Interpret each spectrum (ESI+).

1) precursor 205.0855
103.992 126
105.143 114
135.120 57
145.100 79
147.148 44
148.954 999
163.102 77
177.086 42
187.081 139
Best ion formula, uncertain: C12H13O3+. A better scan would help confirm this. Much of the strong signal is not assigned to this ion. Retention time: 19.5 min.

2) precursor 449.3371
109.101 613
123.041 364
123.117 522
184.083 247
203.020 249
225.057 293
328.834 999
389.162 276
By mass alone: 123.117 C9H15+, 109.101 C8H13+. Retention time: 19.6 min.

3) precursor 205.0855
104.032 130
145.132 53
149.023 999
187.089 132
Ion C12H13O3+, likely [M+H]+ of C12H12O3; structure open. Estimated probability 0.73. Retention time: 19.7 min.
Peak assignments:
  149.023 C8H5O3+ (C4H8 lost)

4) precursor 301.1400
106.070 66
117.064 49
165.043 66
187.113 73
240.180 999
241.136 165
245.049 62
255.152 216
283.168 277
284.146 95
Best ion formula, uncertain: C16H22NaO4+. This ion alone may not settle the call. Retention time: 20.0 min.

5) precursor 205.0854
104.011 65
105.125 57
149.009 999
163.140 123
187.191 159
Best ion formula, uncertain: C12H13O3+. A better scan would help confirm this. Much of the strong signal is not assigned to this ion. Retention time: 20.0 min.

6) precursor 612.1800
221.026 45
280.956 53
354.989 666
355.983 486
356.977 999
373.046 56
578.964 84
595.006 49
Reads as siloxane background ion. A better scan would help confirm this. Estimated probability 0.92. Retention time: 20.2 min.

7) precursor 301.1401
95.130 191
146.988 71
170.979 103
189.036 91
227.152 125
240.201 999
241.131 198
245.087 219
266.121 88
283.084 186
Composition C16H22NaO4+; not identified further. This ion alone may not settle the call. Retention time: 20.3 min.

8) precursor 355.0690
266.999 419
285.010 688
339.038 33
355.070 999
Reads as siloxane background ion. Estimated probability 0.95. Retention time: 20.3 min.

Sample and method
MS platform: LTQ Velos ETD
Study design: Cerebrospinal fluid from patients with undiagnosed diseases, their relatives and a reference population of people with no known metabolic disease was analysed by lipidomics and metabolomics. Each patient is compared against the reference population to find outlying metabolites and lipids.
Method: LC-MS/MS lipidomics, positive mode
Run type: blank
Dataset: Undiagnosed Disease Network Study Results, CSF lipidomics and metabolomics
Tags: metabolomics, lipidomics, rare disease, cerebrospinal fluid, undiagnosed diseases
